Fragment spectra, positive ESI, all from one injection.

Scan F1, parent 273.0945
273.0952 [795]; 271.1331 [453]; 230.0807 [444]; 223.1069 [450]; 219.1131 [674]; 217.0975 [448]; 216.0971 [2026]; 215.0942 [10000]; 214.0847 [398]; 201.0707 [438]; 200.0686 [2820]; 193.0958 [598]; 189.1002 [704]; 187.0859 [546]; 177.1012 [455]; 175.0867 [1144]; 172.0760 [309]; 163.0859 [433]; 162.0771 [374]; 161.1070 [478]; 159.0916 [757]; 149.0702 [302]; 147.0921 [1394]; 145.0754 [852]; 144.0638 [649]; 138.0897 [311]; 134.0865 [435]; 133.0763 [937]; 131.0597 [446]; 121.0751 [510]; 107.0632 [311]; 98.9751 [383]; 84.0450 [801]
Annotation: Fragments with one fitting formula: 145.0754 C9H9N2+, 121.0751 C7H9N2+, 84.0450 C4H6NO+. Observed at 0.4 min.

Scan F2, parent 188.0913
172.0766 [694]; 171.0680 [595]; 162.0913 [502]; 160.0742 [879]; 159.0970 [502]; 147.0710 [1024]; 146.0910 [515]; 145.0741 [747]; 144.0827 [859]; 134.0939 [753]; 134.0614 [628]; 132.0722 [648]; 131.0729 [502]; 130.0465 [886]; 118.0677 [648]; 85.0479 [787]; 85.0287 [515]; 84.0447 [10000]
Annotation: Ion C8H14NO4+, likely [M+H]+ of C8H13NO4; structure open. Observed at 0.6 min.
Annotated peaks: 85.0287 C4H5O2+ loss of C4H9NO2; 84.0447 C4H6NO+ loss of C4H8O3

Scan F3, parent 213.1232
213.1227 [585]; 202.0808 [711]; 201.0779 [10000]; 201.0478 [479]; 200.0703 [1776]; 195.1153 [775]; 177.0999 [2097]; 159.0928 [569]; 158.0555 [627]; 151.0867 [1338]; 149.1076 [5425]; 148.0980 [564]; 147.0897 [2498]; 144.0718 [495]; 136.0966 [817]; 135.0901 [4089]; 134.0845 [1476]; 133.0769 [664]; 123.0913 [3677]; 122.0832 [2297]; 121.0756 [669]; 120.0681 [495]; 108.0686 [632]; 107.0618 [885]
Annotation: Ion formula C10H17N2O3+; adduct and structure open. This scan alone may not settle the call. Observed at 0.9 min.

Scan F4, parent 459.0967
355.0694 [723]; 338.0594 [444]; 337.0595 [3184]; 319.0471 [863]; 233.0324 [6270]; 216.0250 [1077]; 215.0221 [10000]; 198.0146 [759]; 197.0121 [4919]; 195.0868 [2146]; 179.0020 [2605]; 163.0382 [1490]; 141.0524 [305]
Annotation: Ranked ion formulas (unconfirmed): C20H19N4O7S+ (score 0.21, explains 100%). Observed at 2.1 min.

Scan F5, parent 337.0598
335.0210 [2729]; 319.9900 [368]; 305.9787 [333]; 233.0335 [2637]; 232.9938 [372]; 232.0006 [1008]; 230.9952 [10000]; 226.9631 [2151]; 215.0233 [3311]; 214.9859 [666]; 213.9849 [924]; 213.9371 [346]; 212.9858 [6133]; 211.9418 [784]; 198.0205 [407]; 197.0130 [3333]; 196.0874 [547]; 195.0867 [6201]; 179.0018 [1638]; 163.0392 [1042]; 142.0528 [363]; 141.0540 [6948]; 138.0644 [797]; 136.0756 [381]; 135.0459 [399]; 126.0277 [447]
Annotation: Ranked ion formulas (unconfirmed): C13H13N4O5S+ (score 0.55, explains 82%). Top candidate: [M+H]+ of C13H12N4O5S. If C13H13N4O5S+: fragment formulas: 233.0335 C6H9N4O4S+, 215.0233 C6H7N4O3S+, 214.9859 C5H3N4O4S+, 212.9858 C8H5O5S+, 197.0130 C6H5N4O2S+, 163.0392 C9H7O3+, 141.0540 C7H9O3+. Observed at 2.2 min.

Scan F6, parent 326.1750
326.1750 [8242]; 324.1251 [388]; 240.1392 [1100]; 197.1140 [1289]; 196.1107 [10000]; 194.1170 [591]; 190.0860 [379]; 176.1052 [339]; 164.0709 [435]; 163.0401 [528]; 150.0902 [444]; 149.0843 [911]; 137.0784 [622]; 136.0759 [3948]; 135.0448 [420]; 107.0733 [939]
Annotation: Ranked ion formulas (unconfirmed): C20H24NO3+ (score 0.93, explains 52%). If C20H24NO3+: peaks explained: 196.1107 C14H14N+, 194.1170 C11H16NO2+, 164.0709 C9H10NO2+, 136.0759 C8H10NO+. Observed at 3.1 min.

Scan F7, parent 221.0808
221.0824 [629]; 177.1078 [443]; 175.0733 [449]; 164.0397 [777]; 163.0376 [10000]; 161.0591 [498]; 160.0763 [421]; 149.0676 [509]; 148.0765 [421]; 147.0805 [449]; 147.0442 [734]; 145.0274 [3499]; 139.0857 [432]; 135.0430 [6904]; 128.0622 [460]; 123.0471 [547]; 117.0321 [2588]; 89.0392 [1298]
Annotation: Tentative composition C12H13O4+. The call may need more than this one scan. Observed at 3.2 min.

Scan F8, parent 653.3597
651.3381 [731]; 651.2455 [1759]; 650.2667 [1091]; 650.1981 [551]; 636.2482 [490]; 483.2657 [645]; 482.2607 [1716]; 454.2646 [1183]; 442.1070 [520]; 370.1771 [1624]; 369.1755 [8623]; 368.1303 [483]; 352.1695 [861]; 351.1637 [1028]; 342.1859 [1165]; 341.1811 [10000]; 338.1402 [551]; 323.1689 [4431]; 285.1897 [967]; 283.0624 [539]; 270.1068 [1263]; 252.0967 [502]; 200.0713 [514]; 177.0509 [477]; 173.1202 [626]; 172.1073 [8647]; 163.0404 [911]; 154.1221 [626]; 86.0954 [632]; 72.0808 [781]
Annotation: Fragments with one fitting formula: 172.1073 C7H14N3O2+, 86.0954 C5H12N+, 72.0808 C4H10N+. Observed at 3.5 min.

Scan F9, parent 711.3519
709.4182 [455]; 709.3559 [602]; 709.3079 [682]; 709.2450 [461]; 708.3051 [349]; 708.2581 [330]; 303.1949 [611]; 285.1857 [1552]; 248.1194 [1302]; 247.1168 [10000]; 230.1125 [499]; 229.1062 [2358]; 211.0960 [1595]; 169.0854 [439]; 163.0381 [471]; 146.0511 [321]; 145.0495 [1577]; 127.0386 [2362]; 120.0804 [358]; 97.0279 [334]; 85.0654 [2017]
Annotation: Ranked ion formulas (unconfirmed): C43H51O9+ (score 0.42, explains 74%). Fragments with one fitting formula: 85.0654 C5H9O+. Observed at 4.6 min.

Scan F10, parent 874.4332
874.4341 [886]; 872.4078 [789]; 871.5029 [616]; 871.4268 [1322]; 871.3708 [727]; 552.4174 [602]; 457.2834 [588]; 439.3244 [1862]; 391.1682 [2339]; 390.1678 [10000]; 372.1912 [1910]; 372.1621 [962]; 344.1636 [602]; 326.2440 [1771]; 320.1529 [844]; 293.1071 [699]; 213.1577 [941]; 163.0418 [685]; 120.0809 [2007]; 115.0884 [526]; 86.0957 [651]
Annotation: Fragments with one fitting formula: 120.0809 C8H10N+, 86.0957 C5H12N+. Commonly read as 120.0809 (phenylalanine immonium), though other structures fit. Observed at 5.1 min.

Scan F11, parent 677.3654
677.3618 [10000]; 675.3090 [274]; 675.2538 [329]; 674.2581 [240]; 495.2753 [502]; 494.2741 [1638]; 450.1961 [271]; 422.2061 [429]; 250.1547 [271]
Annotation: Tentative composition C34H50N6NaO7+. Observed at 5.5 min.

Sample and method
Source given for the study: food metagenome
Mass spectrometer: maXis
This injection: method: C18 reversed-phase UHPLC, maXis Impact, positive mode; material: coffee; extract: ethanol
Data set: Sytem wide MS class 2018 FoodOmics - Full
